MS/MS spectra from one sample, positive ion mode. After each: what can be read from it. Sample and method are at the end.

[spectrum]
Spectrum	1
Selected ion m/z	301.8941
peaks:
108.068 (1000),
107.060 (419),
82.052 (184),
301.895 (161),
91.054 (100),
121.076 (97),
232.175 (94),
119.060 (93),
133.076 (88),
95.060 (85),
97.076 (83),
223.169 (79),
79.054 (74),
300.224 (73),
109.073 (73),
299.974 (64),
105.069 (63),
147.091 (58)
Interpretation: Fragments with one fitting formula: 97.076 C5H9N2+, 95.060 C5H7N2+, 91.054 C7H7+, 79.054 C6H7+. No confident formula. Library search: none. Observed at 486 s.

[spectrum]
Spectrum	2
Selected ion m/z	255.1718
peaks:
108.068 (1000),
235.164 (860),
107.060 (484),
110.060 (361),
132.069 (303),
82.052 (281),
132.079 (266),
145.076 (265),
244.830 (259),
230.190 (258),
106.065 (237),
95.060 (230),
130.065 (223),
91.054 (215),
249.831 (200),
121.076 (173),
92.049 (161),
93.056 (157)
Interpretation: Neutral losses: HF to 235.164. Fragments with one fitting formula: 106.065 C7H8N+, 95.060 C5H7N2+, 92.049 C6H6N+, 91.054 C7H7+. Often a marker: 91.054 (benzyl or tropylium); isomers are possible. No confident formula. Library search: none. Observed at 496 s.

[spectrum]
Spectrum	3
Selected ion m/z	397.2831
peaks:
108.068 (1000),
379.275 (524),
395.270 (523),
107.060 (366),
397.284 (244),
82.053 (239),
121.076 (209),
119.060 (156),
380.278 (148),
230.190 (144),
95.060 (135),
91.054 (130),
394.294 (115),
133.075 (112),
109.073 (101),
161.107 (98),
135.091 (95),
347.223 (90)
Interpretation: Neutral losses: H2O to 379.275. Tentative formulas, best first: C25H37N2O2+ (88% of fragment height). If right, neutral C25H36N2O2, [M+H]+. If C25H37N2O2+: assigned ions: 379.275 C25H35N2O+, 230.190 C16H24N+, 119.060 C7H7N2+, 107.060 C6H7N2+, 95.060 C5H7N2+, 91.054 C7H7+. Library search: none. Observed at 499 s.

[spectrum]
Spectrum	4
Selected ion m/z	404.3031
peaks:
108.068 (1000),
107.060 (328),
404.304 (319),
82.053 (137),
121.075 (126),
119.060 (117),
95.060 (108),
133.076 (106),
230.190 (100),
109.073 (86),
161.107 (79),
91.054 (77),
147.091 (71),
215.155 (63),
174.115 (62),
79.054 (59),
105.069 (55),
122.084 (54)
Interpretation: Fragments with one fitting formula: 105.069 C8H9+, 95.060 C5H7N2+, 91.054 C7H7+, 79.054 C6H7+. No confident formula. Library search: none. Observed at 499 s.

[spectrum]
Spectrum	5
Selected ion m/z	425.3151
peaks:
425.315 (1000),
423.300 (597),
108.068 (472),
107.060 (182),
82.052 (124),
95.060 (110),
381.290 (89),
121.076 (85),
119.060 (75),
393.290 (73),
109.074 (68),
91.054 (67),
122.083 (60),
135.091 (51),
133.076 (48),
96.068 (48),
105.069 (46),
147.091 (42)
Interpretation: Neutral losses: CH4O to 393.290. Fragments with one fitting formula: 107.060 C6H7N2+, 105.069 C8H9+, 95.060 C5H7N2+, 91.054 C7H7+. Tentative formulas, best first: C27H41N2O2+ (96% of fragment height). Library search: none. Observed at 505 s.

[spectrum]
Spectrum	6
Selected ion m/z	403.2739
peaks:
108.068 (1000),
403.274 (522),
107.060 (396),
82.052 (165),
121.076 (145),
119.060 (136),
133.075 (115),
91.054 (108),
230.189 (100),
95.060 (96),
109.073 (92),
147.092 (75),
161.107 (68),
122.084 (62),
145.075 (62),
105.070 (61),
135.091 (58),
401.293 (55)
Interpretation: Tentative formulas, best first: C27H35N2O+ (92% of fragment height). If right, neutral C27H34N2O, [M+H]+. If C27H35N2O+: fragments: 230.189 C16H24N+, 119.060 C7H7N2+, 107.060 C6H7N2+, 105.070 C8H9+, 95.060 C5H7N2+, 91.054 C7H7+. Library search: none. Observed at 506 s.

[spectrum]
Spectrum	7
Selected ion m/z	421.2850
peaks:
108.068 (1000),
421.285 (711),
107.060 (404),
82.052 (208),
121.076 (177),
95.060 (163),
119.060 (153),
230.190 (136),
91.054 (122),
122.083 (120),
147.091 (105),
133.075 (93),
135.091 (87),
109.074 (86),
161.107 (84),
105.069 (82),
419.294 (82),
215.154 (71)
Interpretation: Fragments with one fitting formula: 95.060 C5H7N2+, 91.054 C7H7+. Tentative formulas, best first: C27H37N2O2+ (92% of fragment height). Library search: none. Observed at 510 s.

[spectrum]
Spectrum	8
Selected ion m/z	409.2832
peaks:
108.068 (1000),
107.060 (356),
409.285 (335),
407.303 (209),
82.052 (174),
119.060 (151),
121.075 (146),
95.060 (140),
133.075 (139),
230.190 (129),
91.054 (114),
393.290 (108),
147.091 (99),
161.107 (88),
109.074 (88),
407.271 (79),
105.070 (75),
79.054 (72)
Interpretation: Tentative formulas, best first: C26H37N2O2+ (90% of fragment height). If right, neutral C26H36N2O2, [M+H]+. If C26H37N2O2+: fragment formulas: 230.190 C16H24N+, 119.060 C7H7N2+, 107.060 C6H7N2+, 105.070 C8H9+, 95.060 C5H7N2+, 91.054 C7H7+, 79.054 C6H7+. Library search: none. Observed at 512 s.

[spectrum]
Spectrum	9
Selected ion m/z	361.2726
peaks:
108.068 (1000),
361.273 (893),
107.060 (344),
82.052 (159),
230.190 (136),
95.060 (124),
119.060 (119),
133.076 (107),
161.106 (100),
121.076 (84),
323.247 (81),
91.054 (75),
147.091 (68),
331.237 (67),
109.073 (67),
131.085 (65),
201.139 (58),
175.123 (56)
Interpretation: Fragments with one fitting formula: 131.085 C10H11+, 107.060 C6H7N2+, 95.060 C5H7N2+, 91.054 C7H7+. No confident formula. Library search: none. Observed at 513 s.

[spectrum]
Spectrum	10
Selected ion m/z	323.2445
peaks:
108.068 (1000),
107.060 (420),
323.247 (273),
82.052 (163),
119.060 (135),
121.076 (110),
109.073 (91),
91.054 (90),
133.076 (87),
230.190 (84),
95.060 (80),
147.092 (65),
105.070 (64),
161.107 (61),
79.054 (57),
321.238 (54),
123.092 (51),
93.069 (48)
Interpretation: Fragments with one fitting formula: 123.092 C7H11N2+, 119.060 C7H7N2+, 105.070 C8H9+, 95.060 C5H7N2+, 91.054 C7H7+, 79.054 C6H7+. Tentative formulas, best first: C17H31N4O2+ (92% of fragment height). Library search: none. Observed at 513 s.

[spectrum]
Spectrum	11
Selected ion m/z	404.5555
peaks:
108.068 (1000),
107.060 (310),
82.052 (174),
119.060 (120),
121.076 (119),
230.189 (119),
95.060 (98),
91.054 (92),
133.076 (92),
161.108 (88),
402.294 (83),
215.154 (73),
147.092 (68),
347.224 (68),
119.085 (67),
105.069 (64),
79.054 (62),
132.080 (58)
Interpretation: Fragments with one fitting formula: 119.085 C9H11+, 119.060 C7H7N2+, 95.060 C5H7N2+, 91.054 C7H7+, 79.054 C6H7+. No confident formula. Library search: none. Observed at 513 s.

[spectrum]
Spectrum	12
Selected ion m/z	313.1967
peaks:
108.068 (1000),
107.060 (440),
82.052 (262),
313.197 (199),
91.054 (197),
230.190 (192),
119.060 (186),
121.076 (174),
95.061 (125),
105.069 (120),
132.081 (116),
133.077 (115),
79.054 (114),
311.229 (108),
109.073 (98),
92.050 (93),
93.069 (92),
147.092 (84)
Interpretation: Fragments with one fitting formula: 107.060 C6H7N2+, 105.069 C8H9+, 95.061 C5H7N2+, 93.069 C7H9+, 92.050 C6H6N+, 91.054 C7H7+, 79.054 C6H7+. Often a marker: 91.054 (benzyl or tropylium); isomers are possible. No confident formula. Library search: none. Observed at 518 s.

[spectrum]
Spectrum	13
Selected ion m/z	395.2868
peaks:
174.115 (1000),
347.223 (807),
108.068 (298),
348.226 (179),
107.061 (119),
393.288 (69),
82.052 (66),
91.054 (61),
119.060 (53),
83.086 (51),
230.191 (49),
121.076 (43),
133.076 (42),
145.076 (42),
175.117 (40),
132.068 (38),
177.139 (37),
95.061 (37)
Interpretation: Fragments with one fitting formula: 91.054 C7H7+, 83.086 C6H11+. No confident formula. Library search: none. Observed at 550 s.

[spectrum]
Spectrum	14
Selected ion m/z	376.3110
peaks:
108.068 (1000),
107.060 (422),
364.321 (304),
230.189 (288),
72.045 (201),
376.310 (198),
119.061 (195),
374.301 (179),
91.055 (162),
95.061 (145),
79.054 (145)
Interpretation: Fragments with one fitting formula: 95.061 C5H7N2+, 91.055 C7H7+, 72.045 C3H6NO+. Often a marker: 91.055 (benzyl or tropylium); isomers are possible. No confident formula. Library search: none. Observed at 721 s.

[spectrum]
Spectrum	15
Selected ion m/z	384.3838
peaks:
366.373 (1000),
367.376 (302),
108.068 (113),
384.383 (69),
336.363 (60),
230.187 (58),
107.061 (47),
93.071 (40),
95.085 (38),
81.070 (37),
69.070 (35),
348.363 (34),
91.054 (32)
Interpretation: Ion formula probably C24H50NO2+. Observed at 794 s.
Annotated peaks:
  336.363 C23H46N+ (loss of CH4O2)
  366.373 C24H48NO+ (loss of H2O)
  384.383 C24H50NO2+ (precursor)

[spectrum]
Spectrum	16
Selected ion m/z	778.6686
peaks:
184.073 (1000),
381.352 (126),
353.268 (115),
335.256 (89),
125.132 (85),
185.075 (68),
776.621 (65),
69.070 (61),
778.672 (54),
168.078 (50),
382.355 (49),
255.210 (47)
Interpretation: Fragments with one fitting formula: 125.132 C9H17+, 69.070 C5H9+. No confident formula. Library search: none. Observed at 1032 s.

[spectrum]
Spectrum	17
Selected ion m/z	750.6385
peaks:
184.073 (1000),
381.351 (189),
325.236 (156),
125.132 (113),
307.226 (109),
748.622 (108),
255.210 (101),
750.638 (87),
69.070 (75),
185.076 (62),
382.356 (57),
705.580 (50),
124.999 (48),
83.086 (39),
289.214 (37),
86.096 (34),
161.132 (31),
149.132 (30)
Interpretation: Fragments with one fitting formula: 125.132 C9H17+, 69.070 C5H9+. No confident formula. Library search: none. Observed at 1044 s.

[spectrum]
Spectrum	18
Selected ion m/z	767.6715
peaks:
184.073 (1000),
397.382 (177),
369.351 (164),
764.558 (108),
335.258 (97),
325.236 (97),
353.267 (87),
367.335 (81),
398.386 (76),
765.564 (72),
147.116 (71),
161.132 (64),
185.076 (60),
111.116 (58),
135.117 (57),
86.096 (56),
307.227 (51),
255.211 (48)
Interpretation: Fragments with one fitting formula: 161.132 C12H17+, 135.117 C10H15+, 111.116 C8H15+, 86.096 C5H12N+. No confident formula. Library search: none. Observed at 1089 s.

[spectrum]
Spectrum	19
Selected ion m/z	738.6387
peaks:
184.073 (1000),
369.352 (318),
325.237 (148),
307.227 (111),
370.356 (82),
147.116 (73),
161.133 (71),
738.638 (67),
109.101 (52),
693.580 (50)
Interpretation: Fragments with one fitting formula: 161.133 C12H17+, 109.101 C8H13+. No confident formula. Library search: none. Observed at 1102 s.

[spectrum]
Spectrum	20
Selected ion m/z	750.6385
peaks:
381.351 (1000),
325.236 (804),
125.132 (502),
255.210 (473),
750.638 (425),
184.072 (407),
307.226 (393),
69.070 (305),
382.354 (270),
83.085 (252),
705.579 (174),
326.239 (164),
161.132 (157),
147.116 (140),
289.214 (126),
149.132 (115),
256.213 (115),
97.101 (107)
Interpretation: Neutral losses: C2H7N to 705.579. Fragments with one fitting formula: 125.132 C9H17+, 97.101 C7H13+, 83.085 C6H11+, 69.070 C5H9+. No confident formula. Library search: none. Observed at 1112 s.

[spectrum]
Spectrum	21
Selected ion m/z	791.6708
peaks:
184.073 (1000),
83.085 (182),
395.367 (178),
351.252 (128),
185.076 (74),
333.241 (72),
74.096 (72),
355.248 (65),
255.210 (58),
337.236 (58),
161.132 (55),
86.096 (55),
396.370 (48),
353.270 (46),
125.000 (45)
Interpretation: Probably PC O-37:0, C45H92NO7P, as [M+H]+. The selected precursor is its M+1 isotope peak. Observed at 1118 s.

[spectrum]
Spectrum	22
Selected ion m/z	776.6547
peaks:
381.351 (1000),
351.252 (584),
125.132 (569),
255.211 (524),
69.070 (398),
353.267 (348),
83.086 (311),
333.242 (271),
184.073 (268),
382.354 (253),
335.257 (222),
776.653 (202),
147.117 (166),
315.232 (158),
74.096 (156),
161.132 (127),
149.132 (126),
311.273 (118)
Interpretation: Fragments with one fitting formula: 161.132 C12H17+, 149.132 C11H17+, 147.117 C11H15+, 125.132 C9H17+, 83.086 C6H11+, 74.096 C4H12N+, 69.070 C5H9+. No confident formula. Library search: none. Observed at 1155 s.

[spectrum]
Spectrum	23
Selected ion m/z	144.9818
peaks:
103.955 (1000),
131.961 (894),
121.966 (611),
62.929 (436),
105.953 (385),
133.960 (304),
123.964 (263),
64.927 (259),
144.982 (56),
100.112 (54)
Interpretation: Likely inorganic or metal-containing ion. Observed at 1177 s.

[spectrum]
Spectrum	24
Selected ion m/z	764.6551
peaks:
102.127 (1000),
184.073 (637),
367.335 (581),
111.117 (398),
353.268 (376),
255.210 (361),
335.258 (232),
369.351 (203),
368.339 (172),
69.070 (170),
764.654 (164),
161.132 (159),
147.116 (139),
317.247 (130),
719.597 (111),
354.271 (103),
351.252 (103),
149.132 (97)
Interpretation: Neutral losses: C2H7N to 719.597. Fragments with one fitting formula: 161.132 C12H17+, 149.132 C11H17+, 147.116 C11H15+, 111.117 C8H15+, 102.127 C6H16N+, 69.070 C5H9+. No confident formula. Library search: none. Observed at 1212 s.

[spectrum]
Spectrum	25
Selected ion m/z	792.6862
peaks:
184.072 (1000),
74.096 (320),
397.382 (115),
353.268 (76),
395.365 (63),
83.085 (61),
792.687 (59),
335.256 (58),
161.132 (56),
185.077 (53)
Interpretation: Fragments with one fitting formula: 83.085 C6H11+, 74.096 C4H12N+. No confident formula. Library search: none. Observed at 1278 s.

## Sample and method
Sample origin: Spongionella (sponge)
Run details: material: frozen sponge tissue; method: C18 reversed phase, positive ESI, Bruker ImpactII Qq-TOF; setting: Solomon Islands; extract: dichloromethane-methanol (1:1)
Project: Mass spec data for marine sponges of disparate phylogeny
Keywords: Marine sponge, Natural products
